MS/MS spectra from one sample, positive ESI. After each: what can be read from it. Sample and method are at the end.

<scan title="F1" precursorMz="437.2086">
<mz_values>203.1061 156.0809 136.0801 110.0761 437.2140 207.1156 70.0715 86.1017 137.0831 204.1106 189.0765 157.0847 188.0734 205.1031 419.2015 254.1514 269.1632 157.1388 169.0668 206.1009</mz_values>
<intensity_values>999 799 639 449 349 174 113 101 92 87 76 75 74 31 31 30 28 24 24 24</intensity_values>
<assignment>"C13H15O2+" "C11H10N+" "" "" "" "C16H15+" "" "" "" "" "" "" "" "" "" "" "" "" "" ""</assignment>
</scan>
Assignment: C20H29N4O7+; most likely C20H28N4O7 as [M+H]+. No structure assigned. This scan alone may not settle the call. Confidence 0.72. RT 2.4 min.
Candidates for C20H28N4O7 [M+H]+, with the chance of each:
- CC(NC(=O)C(N)Cc1ccc(O)cc1)C(=O)N1CCCC1C(=O)NC(CO)C(=O)O (in silico) 10%
- other 90%

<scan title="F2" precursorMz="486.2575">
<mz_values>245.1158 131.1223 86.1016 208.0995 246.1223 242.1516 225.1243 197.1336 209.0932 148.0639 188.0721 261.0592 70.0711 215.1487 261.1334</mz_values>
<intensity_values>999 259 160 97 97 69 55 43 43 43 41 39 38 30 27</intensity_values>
<assignment>"" "" "" "" "C13H16N3O2+" "" "C11H17N2O3+" "C15H17+" "C10H13N2O3+" "" "C11H10NO2+" "" "" "" ""</assignment>
</scan>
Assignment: Best ion formula, uncertain: C21H36N5O8+. Confidence 0.54. RT 2.5 min.

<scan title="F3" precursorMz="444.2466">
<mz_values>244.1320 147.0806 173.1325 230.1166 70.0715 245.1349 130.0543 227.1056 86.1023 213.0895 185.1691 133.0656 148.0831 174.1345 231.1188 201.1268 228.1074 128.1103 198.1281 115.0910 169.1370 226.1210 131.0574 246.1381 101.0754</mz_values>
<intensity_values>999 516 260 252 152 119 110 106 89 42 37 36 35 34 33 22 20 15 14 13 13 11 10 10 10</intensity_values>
<assignment>"" "C10H11O+" "C13H17+" "" "" "" "" "" "" "" "" "" "" "" "" "" "" "" "" "" "" "" "" "" ""</assignment>
</scan>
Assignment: C19H34N5O7+; most likely C19H33N5O7 as [M+H]+. No structure assigned. This scan alone may not settle the call. Confidence 0.78. RT 2.6 min.

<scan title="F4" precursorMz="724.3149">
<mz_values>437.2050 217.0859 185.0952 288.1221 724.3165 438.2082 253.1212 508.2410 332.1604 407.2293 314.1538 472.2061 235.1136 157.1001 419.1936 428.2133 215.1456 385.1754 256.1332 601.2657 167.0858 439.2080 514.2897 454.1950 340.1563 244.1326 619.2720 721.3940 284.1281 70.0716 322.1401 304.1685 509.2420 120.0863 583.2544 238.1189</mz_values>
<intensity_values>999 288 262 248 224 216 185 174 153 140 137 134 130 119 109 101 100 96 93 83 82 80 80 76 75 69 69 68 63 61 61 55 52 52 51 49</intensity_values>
<assignment>"" "C13H13O3+" "C13H13O+" "" "C31H46N7O13+ (precursor)" "" "" "" "" "" "" "" "" "C12H13+" "" "" "" "" "C16H18NO2+" "" "C13H11+" "" "" "" "" "" "C28H39N6O10+ loss of C3H7NO3" "" "C17H18NO3+" "" "" "" "" "" "" "C11H16N3O3+"</assignment>
</scan>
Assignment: C31H46N7O13+; most likely C31H45N7O13 as [M+H]+. No structure assigned. Class: Polypeptides. Confidence 0.89. RT 3.0 min.
Candidates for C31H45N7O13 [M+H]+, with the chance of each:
- CC(NC(=O)C(CCC(=O)O)NC(=O)C(N)CO)C(=O)N1CCCC1C(=O)NC(CO)C(=O)NC(Cc1ccccc1)C(=O)NC(CO)C(=O)O (in silico) 16%
- CC(NC(=O)C(CO)NC(=O)C(N)CCC(=O)O)C(=O)N1CCCC1C(=O)NC(CO)C(=O)NC(Cc1ccccc1)C(=O)NC(CO)C(=O)O (in silico) 4%
- other 80%

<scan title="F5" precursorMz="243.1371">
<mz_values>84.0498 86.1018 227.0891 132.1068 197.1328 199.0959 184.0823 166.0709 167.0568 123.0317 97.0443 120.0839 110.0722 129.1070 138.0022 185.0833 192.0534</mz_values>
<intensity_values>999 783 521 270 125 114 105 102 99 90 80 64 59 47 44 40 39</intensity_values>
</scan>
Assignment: Best ion formula, uncertain: C11H19N2O4+. This spectrum alone may not be enough to confirm it. Some main peaks are unassigned, so the spectrum may be mixed. RT 3.0 min.

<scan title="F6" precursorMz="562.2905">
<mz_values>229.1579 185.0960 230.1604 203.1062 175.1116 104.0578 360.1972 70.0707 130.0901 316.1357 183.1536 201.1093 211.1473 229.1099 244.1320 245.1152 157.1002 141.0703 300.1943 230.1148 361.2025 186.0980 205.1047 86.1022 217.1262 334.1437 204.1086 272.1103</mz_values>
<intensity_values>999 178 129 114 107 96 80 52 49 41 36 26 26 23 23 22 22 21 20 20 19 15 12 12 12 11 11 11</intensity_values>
<assignment>"C16H21O+" "C13H13O+" "" "C13H15O2+" "C12H15O+" "" "" "" "" "" "" "" "" "" "" "" "" "" "" "" "" "" "" "" "" "" "" ""</assignment>
</scan>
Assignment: C24H44N5O8S+; most likely C24H43N5O8S as [M+H]+. No structure assigned. Confidence 0.90. RT 3.2 min.

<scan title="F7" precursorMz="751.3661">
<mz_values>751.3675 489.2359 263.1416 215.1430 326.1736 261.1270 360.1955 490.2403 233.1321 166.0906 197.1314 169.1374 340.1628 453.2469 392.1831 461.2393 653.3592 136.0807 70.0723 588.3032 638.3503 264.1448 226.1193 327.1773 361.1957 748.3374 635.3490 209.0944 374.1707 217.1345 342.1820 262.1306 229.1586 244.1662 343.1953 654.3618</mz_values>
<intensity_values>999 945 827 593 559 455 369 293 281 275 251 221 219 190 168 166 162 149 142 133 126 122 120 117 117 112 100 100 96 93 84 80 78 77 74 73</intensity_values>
<assignment>"C38H51N6O10+ (precursor)" "" "" "C15H19O+" "" "C19H17O+" "" "" "C18H17+" "" "C15H17+" "" "" "" "" "" "C35H49N4O8+ loss of C3H2N2O2" "" "" "" "C34H48N5O7+ loss of C4H3NO3" "" "C10H16N3O3+" "" "" "" "C35H47N4O7+ loss of C3H4N2O3" "" "C19H24N3O5+" "C13H17N2O+" "C19H24N3O3+" "" "C16H21O+" "C11H22N3O3+" "" ""</assignment>
</scan>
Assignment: Tentatively CC(C)C(NC(=O)C1CCCN1C(=O)C(N)Cc1ccc(O)cc1)C(=O)NC(CCC(=O)O)C(=O)N1CCCC1C(=O)NC(Cc1ccccc1)C(=O)O or a related isomer (C38H50N6O10, [M+H]+). Confidence 0.53. RT 3.5 min.
Candidates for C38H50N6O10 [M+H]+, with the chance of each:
- CC(C)C(NC(=O)C1CCCN1C(=O)C(N)Cc1ccc(O)cc1)C(=O)NC(CCC(=O)O)C(=O)N1CCCC1C(=O)NC(Cc1ccccc1)C(=O)O 53%
- CC(C)C(NC(=O)C(N)Cc1ccc(O)cc1)C(=O)N1CCCC1C(=O)NC(CCC(=O)O)C(=O)N1CCCC1C(=O)NC(Cc1ccccc1)C(=O)O 11%
- other 36%

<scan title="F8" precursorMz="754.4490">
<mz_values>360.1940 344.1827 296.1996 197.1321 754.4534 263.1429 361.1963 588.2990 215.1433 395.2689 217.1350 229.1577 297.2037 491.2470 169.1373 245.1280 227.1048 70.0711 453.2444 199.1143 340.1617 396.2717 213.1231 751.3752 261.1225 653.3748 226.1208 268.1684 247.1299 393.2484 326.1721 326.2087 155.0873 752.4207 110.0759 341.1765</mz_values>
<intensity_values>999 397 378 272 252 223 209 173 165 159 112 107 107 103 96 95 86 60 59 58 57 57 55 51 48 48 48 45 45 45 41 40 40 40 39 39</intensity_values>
<assignment>"" "" "" "C15H17+" "C39H60N7O8+ (precursor)" "C19H19O+" "" "C29H42N5O8+ loss of C10H18N2" "C15H19O+" "" "C13H17N2O+" "" "" "" "" "C14H17N2O2+" "C11H11N6+" "" "C20H33N6O6+" "" "C14H22N5O5+" "" "C10H17N2O3+" "" "C14H17N2O3+" "" "" "" "" "" "" "" "" "" "" ""</assignment>
</scan>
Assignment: Best ion formula, uncertain: C39H60N7O8+. Confidence 0.71. RT 3.7 min.

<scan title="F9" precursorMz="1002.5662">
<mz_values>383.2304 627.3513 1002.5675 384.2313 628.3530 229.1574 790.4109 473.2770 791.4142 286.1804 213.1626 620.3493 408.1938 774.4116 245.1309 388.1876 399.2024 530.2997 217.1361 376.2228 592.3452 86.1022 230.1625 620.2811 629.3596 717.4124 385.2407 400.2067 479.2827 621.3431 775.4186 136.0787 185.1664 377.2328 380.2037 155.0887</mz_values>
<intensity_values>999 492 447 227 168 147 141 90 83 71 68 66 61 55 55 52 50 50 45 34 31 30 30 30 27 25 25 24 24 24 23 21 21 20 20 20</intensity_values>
<assignment>"" "" "C52H76N9O11+ (precursor)" "" "" "" "" "" "" "C18H24NO2+" "C16H21+" "" "" "" "" "" "" "" "" "" "" "" "" "" "" "" "" "" "" "" "" "" "" "" "" ""</assignment>
</scan>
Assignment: C52H76N9O11+; most likely C52H75N9O11 as [M+H]+. No structure assigned. Confidence 0.88. RT 3.9 min.

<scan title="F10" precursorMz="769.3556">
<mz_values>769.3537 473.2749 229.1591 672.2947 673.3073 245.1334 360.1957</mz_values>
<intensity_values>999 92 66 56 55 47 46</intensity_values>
<assignment>"C39H50N6NaO9+ (precursor)" "" "C16H21O+" "" "" "" ""</assignment>
</scan>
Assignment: C39H50N6NaO9+; most likely C39H50N6O9 as [M+Na]+. No structure assigned. Class: Polypeptides. Another ion of the same compound would help confirm this. Confidence 0.88. RT 4.0 min.

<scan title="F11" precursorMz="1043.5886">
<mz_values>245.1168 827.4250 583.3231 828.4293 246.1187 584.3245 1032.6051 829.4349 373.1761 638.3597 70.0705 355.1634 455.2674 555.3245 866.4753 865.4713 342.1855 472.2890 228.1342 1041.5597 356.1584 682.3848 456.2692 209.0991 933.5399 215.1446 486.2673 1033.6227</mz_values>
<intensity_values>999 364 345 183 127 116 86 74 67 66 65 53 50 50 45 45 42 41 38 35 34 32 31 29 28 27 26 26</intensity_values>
<assignment>"C15H17O3+" "" "" "" "" "" "" "" "" "" "" "" "" "" "" "" "" "" "" "" "" "" "" "" "" "" "" ""</assignment>
</scan>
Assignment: Best ion formula, uncertain: C54H79N10O11+. Another ion of the same compound would help confirm this. Confidence 0.54. RT 4.0 min.

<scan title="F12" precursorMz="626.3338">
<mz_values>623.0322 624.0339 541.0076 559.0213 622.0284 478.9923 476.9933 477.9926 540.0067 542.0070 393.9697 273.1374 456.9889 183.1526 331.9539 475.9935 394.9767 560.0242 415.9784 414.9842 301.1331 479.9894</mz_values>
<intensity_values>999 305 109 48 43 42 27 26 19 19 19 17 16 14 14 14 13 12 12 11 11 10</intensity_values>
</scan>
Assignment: Best ion formula, uncertain: C31H44N7O7+. Some main peaks are unassigned, so the spectrum may be mixed. RT 4.3 min.

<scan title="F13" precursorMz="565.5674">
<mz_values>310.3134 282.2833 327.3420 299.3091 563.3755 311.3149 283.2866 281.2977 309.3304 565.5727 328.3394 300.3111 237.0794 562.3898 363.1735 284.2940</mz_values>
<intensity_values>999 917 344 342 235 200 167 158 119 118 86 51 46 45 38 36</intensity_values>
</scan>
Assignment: Best ion formula, uncertain: C36H73N2O2+. This spectrum alone may not be enough to confirm it. Some main peaks are unassigned, so the spectrum may be mixed. RT 7.9 min.

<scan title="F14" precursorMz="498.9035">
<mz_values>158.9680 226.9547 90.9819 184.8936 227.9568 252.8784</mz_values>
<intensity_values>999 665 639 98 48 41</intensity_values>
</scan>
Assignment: Reads as inorganic or metal-containing ion. This scan alone may not settle the call. Confidence 0.77. RT 9.7 min.

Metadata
Organism: Staphylococcus aureus
Mass spectrometer: maXis
Study design: Untargeted metabolomics of Staphylococcus aureus grown in cation-adjusted Mueller-Hinton broth (CA-MHB) as part of an antimicrobial resistance metabolomics project.
Preparation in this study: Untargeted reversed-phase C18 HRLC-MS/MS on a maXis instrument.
Method: RP-C18 untargeted HRLC-MS/MS, maXis
Medium: CA-MHB
Project: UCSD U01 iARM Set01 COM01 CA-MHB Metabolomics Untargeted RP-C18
Keywords: UCSD U01
